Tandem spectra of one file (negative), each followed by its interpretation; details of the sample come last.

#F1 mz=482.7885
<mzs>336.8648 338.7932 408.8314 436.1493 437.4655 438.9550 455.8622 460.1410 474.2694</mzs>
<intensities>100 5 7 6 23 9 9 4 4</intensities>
Likely inorganic or metal-containing ion. A better scan would help confirm this. Estimated probability 0.78. The spectrum may be mixed. Retention 105.2 min. Energy setting: 35.

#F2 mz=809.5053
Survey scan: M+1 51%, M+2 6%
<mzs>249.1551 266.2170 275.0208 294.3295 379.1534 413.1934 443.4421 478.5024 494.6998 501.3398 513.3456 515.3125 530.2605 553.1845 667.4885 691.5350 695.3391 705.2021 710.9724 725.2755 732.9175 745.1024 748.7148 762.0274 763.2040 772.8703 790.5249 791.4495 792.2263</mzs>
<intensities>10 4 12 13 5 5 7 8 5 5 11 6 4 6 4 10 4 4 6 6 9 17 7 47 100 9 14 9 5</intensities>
Best ion formula, uncertain: C44H73O13-. Much of the strong signal is not assigned to this ion. Retention 103.2 min. Energy setting: 35.

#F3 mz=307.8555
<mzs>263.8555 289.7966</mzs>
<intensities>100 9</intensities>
Likely inorganic or metal-containing ion. Estimated probability 0.65. Retention 105.2 min. Energy setting: 35.

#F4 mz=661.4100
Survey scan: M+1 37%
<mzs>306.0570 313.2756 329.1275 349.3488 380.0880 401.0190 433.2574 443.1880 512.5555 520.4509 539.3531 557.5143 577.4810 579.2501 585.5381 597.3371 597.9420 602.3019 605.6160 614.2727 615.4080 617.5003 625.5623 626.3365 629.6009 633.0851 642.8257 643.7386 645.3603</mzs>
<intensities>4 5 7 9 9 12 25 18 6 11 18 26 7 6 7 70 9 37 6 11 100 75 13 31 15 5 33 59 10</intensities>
Best ion formula, uncertain: C41H57O7-. Much of the strong signal is not assigned to this ion. Retention 103.3 min. Energy setting: 35.

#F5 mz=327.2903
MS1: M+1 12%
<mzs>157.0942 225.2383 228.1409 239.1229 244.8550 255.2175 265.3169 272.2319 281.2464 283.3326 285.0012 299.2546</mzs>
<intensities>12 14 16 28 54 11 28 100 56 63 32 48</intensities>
Best ion formula, uncertain: C20H39O3-. Much of the strong signal is not assigned to this ion. Retention 104.6 min. Energy setting: 35.

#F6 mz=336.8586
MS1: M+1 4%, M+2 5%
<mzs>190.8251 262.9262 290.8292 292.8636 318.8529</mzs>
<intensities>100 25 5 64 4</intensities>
Likely inorganic or metal-containing ion. Estimated probability 0.65. Retention 105.1 min. Energy setting: 35.

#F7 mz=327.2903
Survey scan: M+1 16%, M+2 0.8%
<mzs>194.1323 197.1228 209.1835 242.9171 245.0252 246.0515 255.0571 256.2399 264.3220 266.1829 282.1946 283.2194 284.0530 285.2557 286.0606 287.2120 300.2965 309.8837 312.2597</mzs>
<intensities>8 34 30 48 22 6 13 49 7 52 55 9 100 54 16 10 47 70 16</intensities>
Best ion formula, uncertain: C20H39O3-. Much of the strong signal is not assigned to this ion. Retention 104.7 min. Energy setting: 35.

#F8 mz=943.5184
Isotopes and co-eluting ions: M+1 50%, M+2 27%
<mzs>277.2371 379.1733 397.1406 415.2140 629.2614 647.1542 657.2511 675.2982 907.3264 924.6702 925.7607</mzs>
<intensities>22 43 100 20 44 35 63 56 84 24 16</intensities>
<annotation>"" "C13H32O10P-" "C19H26O7P-" "C24H31O6-" "" "" "C27H46O16P-" "C28H52O16P-" "" "" ""</annotation>
Best ion formula, uncertain: C48H80O16P-. Estimated probability 0.53. Retention 104.1 min. Energy setting: 35.

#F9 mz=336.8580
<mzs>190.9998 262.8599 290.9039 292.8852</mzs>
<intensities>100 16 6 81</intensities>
Likely inorganic or metal-containing ion. A better scan would help confirm this. Estimated probability 0.78. Retention 105.2 min. Energy setting: 35.

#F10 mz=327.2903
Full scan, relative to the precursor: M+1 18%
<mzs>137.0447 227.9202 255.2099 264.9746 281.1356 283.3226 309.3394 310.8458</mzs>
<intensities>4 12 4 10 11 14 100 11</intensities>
Ion formula C20H39O3-; adduct and structure open. Much of the strong signal is not assigned to this ion. Retention 104.6 min. Energy setting: 35.

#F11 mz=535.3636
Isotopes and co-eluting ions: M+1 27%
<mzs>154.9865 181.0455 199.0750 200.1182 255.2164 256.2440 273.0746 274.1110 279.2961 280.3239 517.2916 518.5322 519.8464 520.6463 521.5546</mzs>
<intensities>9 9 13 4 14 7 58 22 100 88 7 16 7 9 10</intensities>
Best ion formula, uncertain: C31H51O7-. Much of the strong signal is not assigned to this ion. Retention 102.9 min. Energy setting: 35.

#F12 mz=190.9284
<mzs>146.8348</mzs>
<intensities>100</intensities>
Likely inorganic or metal-containing ion. Estimated probability 0.65. Retention 105.1 min. Energy setting: 35.

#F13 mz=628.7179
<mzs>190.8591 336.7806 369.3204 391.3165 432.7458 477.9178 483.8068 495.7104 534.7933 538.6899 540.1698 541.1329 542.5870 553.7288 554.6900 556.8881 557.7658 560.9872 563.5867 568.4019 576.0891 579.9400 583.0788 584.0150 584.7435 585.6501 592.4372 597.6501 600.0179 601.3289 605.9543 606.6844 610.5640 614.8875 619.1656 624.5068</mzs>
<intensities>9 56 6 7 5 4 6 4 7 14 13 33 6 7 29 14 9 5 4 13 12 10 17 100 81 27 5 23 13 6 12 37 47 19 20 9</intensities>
Likely inorganic or metal-containing ion. Estimated probability 0.65. Retention 105.2 min. Energy setting: 35.

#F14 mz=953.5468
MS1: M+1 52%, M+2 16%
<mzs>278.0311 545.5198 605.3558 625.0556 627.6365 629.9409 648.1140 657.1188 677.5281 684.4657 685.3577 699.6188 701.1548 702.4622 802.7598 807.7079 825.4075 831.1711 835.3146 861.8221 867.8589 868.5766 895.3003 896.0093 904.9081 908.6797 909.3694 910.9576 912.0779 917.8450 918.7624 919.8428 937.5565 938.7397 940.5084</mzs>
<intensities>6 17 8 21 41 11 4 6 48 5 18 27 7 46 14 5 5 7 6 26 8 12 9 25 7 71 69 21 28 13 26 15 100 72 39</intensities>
Best ion formula, uncertain: C50H81O17-. Much of the strong signal is not assigned to this ion. Retention 104.4 min. Energy setting: 35.

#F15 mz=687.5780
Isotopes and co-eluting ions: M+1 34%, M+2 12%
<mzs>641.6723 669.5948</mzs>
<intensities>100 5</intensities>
Likely inorganic or metal-containing ion. Estimated probability 0.65. Retention 104.7 min. Energy setting: 35.

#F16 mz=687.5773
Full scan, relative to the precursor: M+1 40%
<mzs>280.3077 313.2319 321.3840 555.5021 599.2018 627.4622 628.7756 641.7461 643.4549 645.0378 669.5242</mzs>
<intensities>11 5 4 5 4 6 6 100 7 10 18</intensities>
Best ion formula, uncertain: C40H79O8-. Much of the strong signal is not assigned to this ion. Retention 102.4 min. Energy setting: 35.

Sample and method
Listed for the study as a whole: Petroselinum crispum, blank sample
Mass spectrometer: LTQ-FT (Thermo Fisher Scientific)
Sample: organism: Petroselinum crispum; tissue: shoot; treatment: cultivation shelf grown, 34S labeled
Data set: LC-MS analysis of parsley
